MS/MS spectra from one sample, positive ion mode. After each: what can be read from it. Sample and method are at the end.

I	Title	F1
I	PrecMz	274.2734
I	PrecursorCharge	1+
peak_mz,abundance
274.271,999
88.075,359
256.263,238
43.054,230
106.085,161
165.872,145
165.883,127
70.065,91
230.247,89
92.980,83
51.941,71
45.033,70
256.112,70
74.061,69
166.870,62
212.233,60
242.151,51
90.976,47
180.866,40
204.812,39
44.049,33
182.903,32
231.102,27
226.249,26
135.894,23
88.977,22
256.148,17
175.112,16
Precursor loses H2O to 256.263. Formula candidates: C16H36NO2+ 0.82. The first would be C16H35NO2 as [M+H]+. Under C16H36NO2+: main product ions: 256.263 C16H34NO+, 230.247 C14H32NO+, 106.085 C4H12NO2+, 88.075 C4H10NO+, 74.061 C3H8NO+, 70.065 C4H8N+, 45.033 C2H5O+, 44.049 C2H6N+, 43.054 C3H7+. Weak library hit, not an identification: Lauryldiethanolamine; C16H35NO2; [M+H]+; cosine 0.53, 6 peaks.

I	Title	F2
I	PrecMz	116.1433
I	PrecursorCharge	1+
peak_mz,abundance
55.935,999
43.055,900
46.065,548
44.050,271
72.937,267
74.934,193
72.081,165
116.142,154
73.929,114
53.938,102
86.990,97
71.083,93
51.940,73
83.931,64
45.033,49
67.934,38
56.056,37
Ion C7H18N+, likely [M+H]+ of C7H17N; structure open.

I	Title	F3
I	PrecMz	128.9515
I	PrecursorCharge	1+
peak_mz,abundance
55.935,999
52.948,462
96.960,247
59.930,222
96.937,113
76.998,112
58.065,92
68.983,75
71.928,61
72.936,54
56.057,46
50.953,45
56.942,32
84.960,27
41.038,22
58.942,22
Reads as inorganic or metal-containing ion. (p = 0.80).

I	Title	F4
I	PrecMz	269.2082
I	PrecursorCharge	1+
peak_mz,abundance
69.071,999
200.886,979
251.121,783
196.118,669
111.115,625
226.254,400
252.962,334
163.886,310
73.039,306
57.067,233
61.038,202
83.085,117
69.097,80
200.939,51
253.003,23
Not annotated.

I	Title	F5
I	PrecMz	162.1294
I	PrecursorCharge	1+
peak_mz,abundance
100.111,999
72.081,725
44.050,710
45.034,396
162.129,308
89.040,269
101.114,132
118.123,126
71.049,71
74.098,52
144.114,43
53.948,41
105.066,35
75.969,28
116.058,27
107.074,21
By mass alone: 100.111 C6H14N+, 72.081 C4H10N+, 44.050 C2H6N+.

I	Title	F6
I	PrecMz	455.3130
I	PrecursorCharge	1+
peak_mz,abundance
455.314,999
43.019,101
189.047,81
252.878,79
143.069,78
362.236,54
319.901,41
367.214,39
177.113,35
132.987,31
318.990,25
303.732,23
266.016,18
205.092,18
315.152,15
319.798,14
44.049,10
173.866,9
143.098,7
By mass alone: 44.049 C2H6N+, 43.019 C2H3O+.

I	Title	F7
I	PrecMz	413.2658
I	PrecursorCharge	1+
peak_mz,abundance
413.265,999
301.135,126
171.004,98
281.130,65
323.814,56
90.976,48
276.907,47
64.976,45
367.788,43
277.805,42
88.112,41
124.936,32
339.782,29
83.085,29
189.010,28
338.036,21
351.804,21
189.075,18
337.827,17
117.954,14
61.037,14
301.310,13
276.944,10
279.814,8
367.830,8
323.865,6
Ion formula probably C24H38NaO4+.

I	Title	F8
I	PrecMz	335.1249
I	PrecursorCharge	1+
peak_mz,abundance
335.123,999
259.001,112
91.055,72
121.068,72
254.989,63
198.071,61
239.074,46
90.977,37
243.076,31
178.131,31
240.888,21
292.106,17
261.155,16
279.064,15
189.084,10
Ion C19H20NaO4+, likely [M+Na]+ of C19H20O4; structure open.

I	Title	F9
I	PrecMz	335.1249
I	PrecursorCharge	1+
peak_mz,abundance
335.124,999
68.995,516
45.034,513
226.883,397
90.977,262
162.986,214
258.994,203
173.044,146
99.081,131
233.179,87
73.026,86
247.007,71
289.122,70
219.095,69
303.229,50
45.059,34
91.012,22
Ion formula probably C19H20NaO4+.

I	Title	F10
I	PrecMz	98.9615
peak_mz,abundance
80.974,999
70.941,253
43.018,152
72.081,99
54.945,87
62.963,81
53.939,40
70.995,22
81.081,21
Reads as inorganic or metal-containing ion. (p = 0.80).

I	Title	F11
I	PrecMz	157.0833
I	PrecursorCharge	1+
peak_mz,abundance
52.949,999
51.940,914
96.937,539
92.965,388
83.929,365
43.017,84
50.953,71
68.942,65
Reads as inorganic or metal-containing ion. (p = 0.80).

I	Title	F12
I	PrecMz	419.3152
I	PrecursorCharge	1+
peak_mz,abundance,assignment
71.085,999,C5H11+
149.022,754,
57.070,569,C4H9+
85.101,215,C6H13+
90.977,71,
340.837,59,
173.065,57,
266.997,54,
41.040,50,
368.802,46,
276.966,45,
351.044,38,
355.067,36,
239.076,35,
43.052,34,
150.023,32,
198.068,31,
286.775,29,
101.112,23,
Ion formula probably C26H43O4+. This spectrum alone may not be enough to confirm it. (p = 0.76).

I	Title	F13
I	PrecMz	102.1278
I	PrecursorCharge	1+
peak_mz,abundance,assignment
58.065,999,C3H8N+ loss of C3H8
102.127,865,C6H16N+ precursor
74.096,583,C4H12N+ loss of C2H4
46.065,582,C2H8N+ loss of C4H8
72.081,288,C4H10N+ loss of C2H6
41.039,84,C3H5+ loss of C3H11N
57.070,65,C4H9+ loss of C2H7N
44.050,62,C2H6N+ loss of C4H10
46.029,47,
73.929,44,
71.952,38,
83.929,30,
67.934,26,
55.958,24,
69.985,23,
[M+H]+ of C6H15N, probably Triethylamine, CCN(CC)CC. Likely class: Organonitrogen compounds. (p = 0.80).
Ranked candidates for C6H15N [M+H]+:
Triethylamine, CCN(CC)CC, p=0.80
something else, p=0.20

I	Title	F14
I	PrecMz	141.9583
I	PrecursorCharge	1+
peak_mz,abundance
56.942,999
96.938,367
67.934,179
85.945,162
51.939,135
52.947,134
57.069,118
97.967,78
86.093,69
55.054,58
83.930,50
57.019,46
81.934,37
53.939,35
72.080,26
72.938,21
Reads as inorganic or metal-containing ion. (p = 0.80).

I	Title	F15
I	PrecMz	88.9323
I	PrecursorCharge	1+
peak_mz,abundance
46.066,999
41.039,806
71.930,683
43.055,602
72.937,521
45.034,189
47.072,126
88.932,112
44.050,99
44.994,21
Probably not a sample metabolite as such: iron adduct ion, FeHO2+. (p = 0.97).

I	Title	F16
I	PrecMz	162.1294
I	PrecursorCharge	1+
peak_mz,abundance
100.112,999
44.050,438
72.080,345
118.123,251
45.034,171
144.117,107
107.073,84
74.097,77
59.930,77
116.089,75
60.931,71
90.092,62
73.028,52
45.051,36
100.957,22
By mass alone: 100.112 C6H14N+, 74.097 C4H12N+, 72.080 C4H10N+, 44.050 C2H6N+.

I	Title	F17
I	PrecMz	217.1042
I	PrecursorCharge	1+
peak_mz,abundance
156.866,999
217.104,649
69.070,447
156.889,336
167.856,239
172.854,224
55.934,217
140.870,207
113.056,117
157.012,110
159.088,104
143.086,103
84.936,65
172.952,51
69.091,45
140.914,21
By mass alone: 143.086 C11H11+.

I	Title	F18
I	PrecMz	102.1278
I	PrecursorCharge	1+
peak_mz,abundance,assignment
58.065,999,C3H8N+ loss of C3H8
74.096,515,C4H12N+ loss of C2H4
102.127,475,C6H16N+ precursor
46.065,454,C2H8N+ loss of C4H8
41.039,137,C3H5+ loss of C3H11N
72.080,132,C4H10N+ loss of C2H6
57.070,88,C4H9+ loss of C2H7N
44.050,87,C2H6N+ loss of C4H10
45.033,21,
56.049,21,
[M+H]+ of C6H15N, probably Triethylamine, CCN(CC)CC. Likely class: Organonitrogen compounds. (p = 0.80).
Ranked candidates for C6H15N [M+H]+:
Triethylamine, CCN(CC)CC, p=0.80
something else, p=0.20

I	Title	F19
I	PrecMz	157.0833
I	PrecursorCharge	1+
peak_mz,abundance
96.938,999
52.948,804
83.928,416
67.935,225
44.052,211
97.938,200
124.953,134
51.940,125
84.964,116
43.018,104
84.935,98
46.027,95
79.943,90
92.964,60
Reads as inorganic or metal-containing ion. (p = 0.80).

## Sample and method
Source: Homo sapiens
Acquired on: 6545 Q-TOF LC/MS
Study: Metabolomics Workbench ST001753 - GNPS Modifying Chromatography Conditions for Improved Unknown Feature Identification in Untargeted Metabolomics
